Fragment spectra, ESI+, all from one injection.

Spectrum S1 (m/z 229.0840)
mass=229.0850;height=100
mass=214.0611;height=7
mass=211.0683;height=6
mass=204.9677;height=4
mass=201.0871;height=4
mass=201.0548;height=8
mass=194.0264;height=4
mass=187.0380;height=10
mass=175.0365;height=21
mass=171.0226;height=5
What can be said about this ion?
Mass differences fit C3H6 to 187.0380. The ion is C14H13O3+. This scan alone may not settle the call. Elutes at 1.9 min.

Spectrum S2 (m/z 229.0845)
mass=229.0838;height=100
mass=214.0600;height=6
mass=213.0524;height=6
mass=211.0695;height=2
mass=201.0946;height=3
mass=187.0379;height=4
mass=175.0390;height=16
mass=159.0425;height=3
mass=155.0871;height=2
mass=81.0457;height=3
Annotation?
Mass differences fit C3H6 to 187.0379. Assigned ions: 213.0524 C13H9O3+, 187.0379 C11H7O3+, 175.0390 C10H7O3+. Best ion formula, uncertain: C14H13O3+. Elutes at 1.9 min.

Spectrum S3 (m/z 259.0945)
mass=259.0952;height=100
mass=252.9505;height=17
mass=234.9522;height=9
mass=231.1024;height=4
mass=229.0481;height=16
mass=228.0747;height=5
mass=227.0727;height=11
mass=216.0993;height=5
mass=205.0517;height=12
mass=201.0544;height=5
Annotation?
The ion is C15H15O4+. This scan alone may not settle the call. Elutes at 2.0 min.

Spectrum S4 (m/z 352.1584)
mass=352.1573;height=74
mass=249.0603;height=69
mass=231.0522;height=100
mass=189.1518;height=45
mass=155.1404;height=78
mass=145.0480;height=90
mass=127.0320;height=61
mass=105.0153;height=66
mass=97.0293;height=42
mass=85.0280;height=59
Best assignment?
The ion is C14H26NO9+. This scan alone may not settle the call. Much of the strong signal is not assigned to this ion. Elutes at 1.9 min.

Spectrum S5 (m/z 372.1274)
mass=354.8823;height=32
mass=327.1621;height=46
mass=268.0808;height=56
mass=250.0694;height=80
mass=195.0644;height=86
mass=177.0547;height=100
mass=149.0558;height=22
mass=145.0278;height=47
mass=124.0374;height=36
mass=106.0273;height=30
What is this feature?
Likely formula C16H21NO9 ([M+H]+, ion C16H22NO9+). This scan alone may not settle the call. Estimated probability 0.92. Elutes at 1.8 min.
Candidates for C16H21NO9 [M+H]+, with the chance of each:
  CC(C)(OC1OC(COC(=O)c2cccnc2)C(O)C(O)C1O)C(=O)O (in silico): 0.12
  none of these: 0.88

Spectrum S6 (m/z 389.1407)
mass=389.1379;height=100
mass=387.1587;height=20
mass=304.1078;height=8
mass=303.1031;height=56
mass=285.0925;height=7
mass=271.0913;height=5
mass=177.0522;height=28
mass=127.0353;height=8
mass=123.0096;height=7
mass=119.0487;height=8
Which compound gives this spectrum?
Likely formula C15H26O10 ([M+Na]+, ion C15H26NaO10+). This scan alone may not settle the call. Estimated probability 0.76. Elutes at 1.8 min.

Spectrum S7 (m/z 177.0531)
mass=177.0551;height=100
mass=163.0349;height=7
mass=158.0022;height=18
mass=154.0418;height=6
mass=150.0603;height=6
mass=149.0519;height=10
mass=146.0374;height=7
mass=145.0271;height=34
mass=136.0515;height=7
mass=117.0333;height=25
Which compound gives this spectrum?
Mass differences fit CH4O to 145.0271. Likely formula C10H8O3 ([M+H]+, ion C10H9O3+). This scan alone may not settle the call. Estimated probability 0.79. Elutes at 1.9 min.

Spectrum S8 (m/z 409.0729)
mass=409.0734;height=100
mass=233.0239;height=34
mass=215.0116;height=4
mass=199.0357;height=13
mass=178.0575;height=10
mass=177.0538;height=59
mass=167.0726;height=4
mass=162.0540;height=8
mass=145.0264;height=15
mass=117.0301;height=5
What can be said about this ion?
[M+Na]+ of C16H18O11; probably O-Feruloylgalactaric acid, COc1cc(C=CC(=O)OC(C(=O)O)C(O)C(O)C(O)C(=O)O)ccc1O or a near isomer. Likely class: Organooxygen compounds. Estimated probability 0.85. Elutes at 1.7 min.
Candidates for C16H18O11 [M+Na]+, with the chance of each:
  O-Feruloylgalactaric acid, COc1cc(C=CC(=O)OC(C(=O)O)C(O)C(O)C(O)C(=O)O)ccc1O: 0.49
  none of these: 0.51

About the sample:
Sample origin: Citrus sinensis
Acquired on: maXis 4G
Preparation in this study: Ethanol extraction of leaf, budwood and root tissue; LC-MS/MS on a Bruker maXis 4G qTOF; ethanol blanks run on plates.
Setting: orchard grove
Genotype: rootstock Cleopatra Mandarin
Material: Roots
Disease rating: 3
Extract: ethanol
Strain: Temple scion
Project: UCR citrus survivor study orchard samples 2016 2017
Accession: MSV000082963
